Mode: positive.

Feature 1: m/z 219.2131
(79.055,81);
(93.070,178) C7H9+ (loss of C9H18);
(95.087,189);
(97.102,74) C7H13+ (loss of C9H14);
(107.086,659) C8H11+ (loss of C8H16);
(109.102,415) C8H13+ (loss of C8H14);
(121.102,402);
(123.118,283);
(135.118,301);
(137.133,233) C10H17+ (loss of C6H10);
(149.133,739);
(150.136,80);
(163.149,570);
(219.211,999) C16H27+ precursor
Interpretation: Best ion formula, uncertain: C16H27+. A better scan would help confirm this. Estimated probability 0.88. Retention 1026 s.

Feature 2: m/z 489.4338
(83.086,79) C6H11+;
(107.050,325) C7H7O+;
(133.065,91) C9H9O+;
(147.118,121);
(149.135,47);
(175.112,329) C12H15O+;
(176.115,45);
(177.128,999) C12H17O+;
(178.131,145);
(193.123,130) C12H17O2+;
(471.421,78) C32H55O2+ (loss of H2O);
(475.401,303)
Interpretation: Likely formula C32H56O3 ([M+H]+, ion C32H57O3+). Estimated probability 0.79. Retention 1027 s.

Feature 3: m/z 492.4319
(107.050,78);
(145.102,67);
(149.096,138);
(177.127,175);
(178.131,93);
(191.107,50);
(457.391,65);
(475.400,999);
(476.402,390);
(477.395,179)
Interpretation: Precursor loses NH3 to 475.400. Fragments with one fitting formula: 149.096 C10H13O+, 107.050 C7H7O+. Retention 1025 s.

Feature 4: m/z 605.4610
(79.055,152) C6H7+;
(107.050,77) C7H7O+;
(117.069,59) C9H9+;
(131.049,239) C9H7O+;
(133.065,59) C9H9O+;
(144.057,57);
(145.065,349) C10H9O+;
(145.101,199) C11H13+;
(158.073,86);
(173.096,999) C12H13O+;
(174.100,117);
(175.113,81);
(291.212,48) C22H27+;
(319.206,133) C23H27O+
Interpretation: Best ion formula, uncertain: C40H61O4+. Estimated probability 0.61. Retention 1026 s.

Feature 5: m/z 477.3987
(79.055,110) C6H7+;
(83.050,90) C5H7O+;
(93.071,231) C7H9+;
(107.049,53) C7H7O+;
(107.086,130) C8H11+;
(121.102,338);
(122.105,43);
(131.086,59) C10H11+;
(149.097,999) C10H13O+;
(150.100,131);
(477.394,278) C30H53O4+ precursor
Interpretation: Best ion formula, uncertain: C30H53O4+. A better scan would help confirm this. Estimated probability 0.63. Retention 1027 s.

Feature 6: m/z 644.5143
(139.076,41);
(213.077,999) C10H13O5+;
(214.079,123);
(253.071,74) C12H13O6+;
(325.201,107) C18H29O5+;
(343.212,61) C18H31O6+;
(455.338,212) C26H47O6+ (loss of C10H23NO2);
(456.340,64)
Interpretation: Best ion formula, uncertain: C36H70NO8+. Estimated probability 0.63. Retention 1020 s.

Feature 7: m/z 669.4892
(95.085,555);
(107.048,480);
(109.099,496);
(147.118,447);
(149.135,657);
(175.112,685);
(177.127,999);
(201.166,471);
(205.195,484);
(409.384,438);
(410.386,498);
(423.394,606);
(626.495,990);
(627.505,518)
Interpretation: No confident match or formula. Retention 1022 s.

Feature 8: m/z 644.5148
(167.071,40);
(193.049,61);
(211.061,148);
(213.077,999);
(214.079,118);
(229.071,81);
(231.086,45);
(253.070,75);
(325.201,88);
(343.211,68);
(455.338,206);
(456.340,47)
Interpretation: Best ion formula, uncertain: C36H70NO8+. Retention 1022 s.

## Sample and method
Species: Euphorbia hyssopifolia
Acquired on: Maxis II q-TOF
Preparation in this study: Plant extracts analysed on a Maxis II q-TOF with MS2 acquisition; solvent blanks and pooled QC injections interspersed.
Material: stem
Data set: Various plant parts
Keywords: Euphorbia, LC-MS
Repository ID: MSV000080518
